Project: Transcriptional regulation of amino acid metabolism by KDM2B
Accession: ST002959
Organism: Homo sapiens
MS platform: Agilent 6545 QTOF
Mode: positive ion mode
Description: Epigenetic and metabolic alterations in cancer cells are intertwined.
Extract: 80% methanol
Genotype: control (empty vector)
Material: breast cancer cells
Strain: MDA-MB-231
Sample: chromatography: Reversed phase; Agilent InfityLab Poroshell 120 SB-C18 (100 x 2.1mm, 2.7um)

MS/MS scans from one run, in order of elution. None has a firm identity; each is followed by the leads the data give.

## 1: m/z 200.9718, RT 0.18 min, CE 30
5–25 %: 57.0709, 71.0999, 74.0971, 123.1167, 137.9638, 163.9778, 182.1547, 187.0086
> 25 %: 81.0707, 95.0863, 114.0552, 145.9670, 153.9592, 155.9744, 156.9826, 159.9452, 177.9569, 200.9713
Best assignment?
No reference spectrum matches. No formula scored well. Losses from the precursor: CO2 to 156.9826.

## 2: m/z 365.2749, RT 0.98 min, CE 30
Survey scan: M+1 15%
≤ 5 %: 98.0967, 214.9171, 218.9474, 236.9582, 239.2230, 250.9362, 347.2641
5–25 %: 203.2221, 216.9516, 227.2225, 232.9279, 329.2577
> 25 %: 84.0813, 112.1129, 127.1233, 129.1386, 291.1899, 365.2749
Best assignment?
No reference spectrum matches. No formula scored well. Small ions: 129.1386 C7H17N2+, 127.1233 C7H15N2+, 112.1129 C7H14N+, 84.0813 C5H10N+. Commonly read as 84.0813 (lysine or pipecolate immonium), though other structures fit.

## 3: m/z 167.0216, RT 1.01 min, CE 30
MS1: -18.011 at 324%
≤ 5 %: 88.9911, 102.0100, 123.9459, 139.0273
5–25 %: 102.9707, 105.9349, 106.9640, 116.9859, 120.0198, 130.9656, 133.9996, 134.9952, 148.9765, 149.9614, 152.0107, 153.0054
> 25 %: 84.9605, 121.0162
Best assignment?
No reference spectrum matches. No formula scored well. Losses from the precursor: CH4O to 134.9952, CH2O2 to 121.0162.

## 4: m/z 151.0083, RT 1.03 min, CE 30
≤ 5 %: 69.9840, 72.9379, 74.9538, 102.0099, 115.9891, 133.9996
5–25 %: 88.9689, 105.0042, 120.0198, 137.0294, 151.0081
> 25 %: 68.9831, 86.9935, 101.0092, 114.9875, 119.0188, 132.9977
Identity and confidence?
Reads as magnesium adduct ion (MgC2H7O6+). Estimated probability 0.72.

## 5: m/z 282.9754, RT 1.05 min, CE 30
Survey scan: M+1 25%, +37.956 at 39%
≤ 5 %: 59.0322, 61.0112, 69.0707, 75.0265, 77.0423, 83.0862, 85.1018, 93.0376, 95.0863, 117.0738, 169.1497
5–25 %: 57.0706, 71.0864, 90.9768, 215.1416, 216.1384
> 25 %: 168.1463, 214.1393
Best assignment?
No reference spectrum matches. No formula scored well. Small ions: 71.0864 C5H11+, 57.0706 C4H9+.

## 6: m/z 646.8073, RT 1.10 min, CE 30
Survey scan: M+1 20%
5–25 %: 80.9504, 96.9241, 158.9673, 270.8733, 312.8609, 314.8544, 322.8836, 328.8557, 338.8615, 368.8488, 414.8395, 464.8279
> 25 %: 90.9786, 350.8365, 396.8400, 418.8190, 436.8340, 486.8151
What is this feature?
Reads as inorganic or metal-containing ion. Estimated probability 0.65.

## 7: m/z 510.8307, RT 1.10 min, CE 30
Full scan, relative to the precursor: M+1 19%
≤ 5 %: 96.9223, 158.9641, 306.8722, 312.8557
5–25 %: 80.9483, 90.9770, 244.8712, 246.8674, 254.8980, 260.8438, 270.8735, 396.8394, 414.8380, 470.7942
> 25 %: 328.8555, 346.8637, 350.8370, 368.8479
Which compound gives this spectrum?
Reads as inorganic or metal-containing ion. Estimated probability 0.65.

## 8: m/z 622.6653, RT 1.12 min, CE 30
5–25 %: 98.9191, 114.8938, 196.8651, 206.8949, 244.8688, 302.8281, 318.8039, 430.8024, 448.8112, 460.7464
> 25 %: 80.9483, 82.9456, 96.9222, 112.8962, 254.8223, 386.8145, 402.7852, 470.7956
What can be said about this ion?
Reads as inorganic or metal-containing ion. Estimated probability 0.65.
